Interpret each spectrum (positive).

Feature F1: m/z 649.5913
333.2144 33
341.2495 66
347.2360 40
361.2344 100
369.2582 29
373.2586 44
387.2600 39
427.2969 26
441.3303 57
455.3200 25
Best ion formula, uncertain: C45H77O2+. This scan alone may not settle the call. Some main peaks are unassigned, so the spectrum may be mixed. Elutes at 28.4 min.

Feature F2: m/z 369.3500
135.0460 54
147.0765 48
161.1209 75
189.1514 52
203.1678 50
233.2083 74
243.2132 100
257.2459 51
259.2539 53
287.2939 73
Best ion formula, uncertain: C27H45+. This scan alone may not settle the call. Some main peaks are unassigned, so the spectrum may be mixed. Elutes at 28.4 min.

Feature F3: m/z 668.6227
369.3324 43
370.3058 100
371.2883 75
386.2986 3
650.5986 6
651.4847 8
Best ion formula, uncertain: C45H80NO2+. The selected precursor is its M+2 isotope peak. Elutes at 28.5 min.

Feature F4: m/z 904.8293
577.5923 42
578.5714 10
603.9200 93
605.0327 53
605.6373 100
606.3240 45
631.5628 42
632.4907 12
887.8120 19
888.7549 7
Best ion formula, uncertain: C57H110NO6+. Elutes at 28.5 min.

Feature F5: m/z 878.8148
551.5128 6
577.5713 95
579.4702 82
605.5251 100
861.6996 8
Best ion formula, uncertain: C55H108NO6+. This scan alone may not settle the call. Some main peaks are unassigned, so the spectrum may be mixed. Elutes at 28.5 min.

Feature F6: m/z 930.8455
575.4937 3
603.5152 56
605.5146 4 C38H69O5+
629.6071 9 C39H81O5+
631.5301 100 C40H71O5+
633.5449 4
657.5571 7
913.7344 26
Best ion formula, uncertain: C59H112NO6+. Elutes at 28.5 min.

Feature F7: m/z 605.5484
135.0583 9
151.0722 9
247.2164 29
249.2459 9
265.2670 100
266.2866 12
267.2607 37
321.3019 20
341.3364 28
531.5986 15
Best ion formula, uncertain: C39H73O4+. This scan alone may not settle the call. Some main peaks are unassigned, so the spectrum may be mixed. Elutes at 28.6 min.

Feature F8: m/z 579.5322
95.0853 53 C7H11+
97.1009 21 C7H13+
109.1010 36 C8H13+
111.1167 9 C8H15+
123.1168 21 C9H15+
137.1325 10 C10H17+
151.1481 4 C11H19+
239.2368 15 C16H31O+
267.2683 7 C18H35O+
579.5340 100 C37H71O4+ (precursor)
Best ion formula, uncertain: C37H71O4+. Elutes at 28.6 min.

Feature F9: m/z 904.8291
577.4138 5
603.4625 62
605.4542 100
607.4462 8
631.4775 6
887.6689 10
Best ion formula, uncertain: C57H110NO6+. This scan alone may not settle the call. Some main peaks are unassigned, so the spectrum may be mixed. Elutes at 28.6 min.

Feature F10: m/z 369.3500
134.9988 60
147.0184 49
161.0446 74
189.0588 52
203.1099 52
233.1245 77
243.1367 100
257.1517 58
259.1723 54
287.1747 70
Ion formula C27H45+; adduct and structure open. This scan alone may not settle the call. Some main peaks are unassigned, so the spectrum may be mixed. Elutes at 28.6 min.

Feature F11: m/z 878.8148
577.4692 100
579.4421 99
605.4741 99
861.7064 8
Best ion formula, uncertain: C55H108NO6+. Some main peaks are unassigned, so the spectrum may be mixed. Elutes at 28.6 min.

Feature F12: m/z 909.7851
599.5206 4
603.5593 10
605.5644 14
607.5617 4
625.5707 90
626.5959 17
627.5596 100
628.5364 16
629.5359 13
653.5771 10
Ion formula C57H106NaO6+; adduct and structure open. This scan alone may not settle the call. Elutes at 28.6 min.

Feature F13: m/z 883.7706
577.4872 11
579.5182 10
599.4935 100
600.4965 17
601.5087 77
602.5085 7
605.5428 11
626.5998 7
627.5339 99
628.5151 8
Best ion formula, uncertain: C55H104NaO6+. This scan alone may not settle the call. Elutes at 28.7 min.

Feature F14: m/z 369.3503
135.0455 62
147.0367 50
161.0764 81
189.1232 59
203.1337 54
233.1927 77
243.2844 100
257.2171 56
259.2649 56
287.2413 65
Best ion formula, uncertain: C27H45+. This scan alone may not settle the call. Some main peaks are unassigned, so the spectrum may be mixed. Elutes at 28.8 min.

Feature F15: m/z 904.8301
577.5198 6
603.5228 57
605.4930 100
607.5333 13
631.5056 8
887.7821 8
Best ion formula, uncertain: C57H110NO6+. Some main peaks are unassigned, so the spectrum may be mixed. Elutes at 28.8 min.

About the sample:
Mass spectrometer: LTQ Velos ETD
Study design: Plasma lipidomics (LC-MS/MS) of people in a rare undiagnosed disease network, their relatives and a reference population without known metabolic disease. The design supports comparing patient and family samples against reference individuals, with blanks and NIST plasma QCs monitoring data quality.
Run type: pooled QC
Method: LC-MS/MS lipidomics positive mode
Data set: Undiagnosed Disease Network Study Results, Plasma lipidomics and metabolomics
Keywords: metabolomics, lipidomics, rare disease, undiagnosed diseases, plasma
